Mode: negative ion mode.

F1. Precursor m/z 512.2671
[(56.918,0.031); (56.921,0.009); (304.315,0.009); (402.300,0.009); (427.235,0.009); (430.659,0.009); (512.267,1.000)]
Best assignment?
Best ion formula, uncertain: C26H42NO7S-. A better scan would help confirm this. RT 346 s. CE 30.

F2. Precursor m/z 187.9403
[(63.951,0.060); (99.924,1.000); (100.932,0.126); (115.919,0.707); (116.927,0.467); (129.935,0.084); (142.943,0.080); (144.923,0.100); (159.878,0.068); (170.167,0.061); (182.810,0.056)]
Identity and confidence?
Likely inorganic or metal-containing ion. Estimated probability 0.80. RT 347 s. CE 30.

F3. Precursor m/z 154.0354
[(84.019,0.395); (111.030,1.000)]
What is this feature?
Best ion formula, uncertain: C4H4N5O2-. Estimated probability 0.62. RT 347 s. CE 30.
Structure candidates for C4H5N5O2 [M-H]-, most likely first: 2,4-diamino-5-nitroso-1H-pyrimidin-6-one, Nc1nc(N)c(N=O)c(=O)[nH]1, p=0.41; none of these, p=0.59

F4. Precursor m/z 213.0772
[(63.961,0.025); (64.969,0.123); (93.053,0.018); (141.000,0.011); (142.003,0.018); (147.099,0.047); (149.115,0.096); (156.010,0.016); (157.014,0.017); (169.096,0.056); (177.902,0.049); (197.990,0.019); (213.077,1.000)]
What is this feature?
Precursor loses C4H8 to 157.014. By mass alone: 149.115 C7H17O3-. No formula scored well. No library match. RT 349 s. CE 30.

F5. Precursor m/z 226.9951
[(57.033,0.088) [C3H5O-]; (71.012,0.226) [C3H3O2-]; (73.028,0.056) [C3H5O2-]; (75.961,0.041); (83.012,0.150) [C4H3O2-]; (85.028,0.092) [C4H5O2-]; (99.007,1.000) [C4H3O3-]; (111.007,0.483) [C5H3O3-]; (112.986,0.952) [C4HO4-]; (118.073,0.043); (129.018,0.289) [C5H5O4- (loss of CH3ClO3)]; (142.997,0.079) [C5H3O5- (loss of CH5ClO2)]; (153.054,0.045); (173.007,0.200) [C6H5O6- (loss of H3ClO)]; (211.950,0.042); (226.996,0.063) [C6H8ClO7- (precursor)]]
Which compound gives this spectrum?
Ion C6H8ClO7-, likely [M-H]- of C6H9ClO7; structure open. Estimated probability 0.80. RT 349 s. CE 30.
Structure candidates, most likely first: O=C1OC(C(O)CO)C2(O)OC12O as [M+Cl]-, p=0.08; 5-[(1S)-1,2-dihydroxyethyl]-4-hydroperoxyoxolane-2,3-dione, O=C1OC(C(O)CO)C(OO)C1=O as [M+Cl]-, p=0.07; 5-[(1S)-1,2-dihydroxyethyl]-3,3-dihydroxyoxolane-2,4-dione, O=C1OC(C(O)CO)C(=O)C1(O)O as [M+Cl]-, p=0.06; O=C(O)C(O)C(O)C(Cl)C(O)C(=O)O as [M-H]- (in silico), p=0.04; none of these, p=0.75

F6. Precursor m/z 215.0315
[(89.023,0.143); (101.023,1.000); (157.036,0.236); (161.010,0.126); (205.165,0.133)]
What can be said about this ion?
Best ion formula, uncertain: C12H7O4-. Possibly formed in the source. RT 350 s. CE 30.

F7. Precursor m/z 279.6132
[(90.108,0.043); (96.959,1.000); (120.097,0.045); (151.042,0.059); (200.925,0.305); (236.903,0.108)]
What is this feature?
Likely multiply charged ion. Another ion of the same compound would help confirm this. Estimated probability 0.90. RT 351 s. CE 30.

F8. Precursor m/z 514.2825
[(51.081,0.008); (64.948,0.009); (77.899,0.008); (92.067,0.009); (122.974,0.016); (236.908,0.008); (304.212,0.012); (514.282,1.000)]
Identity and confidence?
Best ion formula, uncertain: C26H44NO7S-. A better scan would help confirm this. RT 352 s. CE 30.

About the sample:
MS platform: Thermo Q Exactive Plus Orbitrap
Study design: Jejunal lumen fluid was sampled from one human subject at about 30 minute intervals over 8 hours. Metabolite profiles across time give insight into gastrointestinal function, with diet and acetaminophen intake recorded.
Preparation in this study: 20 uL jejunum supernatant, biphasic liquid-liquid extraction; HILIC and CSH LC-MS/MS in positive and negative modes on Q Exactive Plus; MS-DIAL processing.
Method: HILIC, negative mode
Run type: pooled QC
Sample metadata: material: Jejunum
Study: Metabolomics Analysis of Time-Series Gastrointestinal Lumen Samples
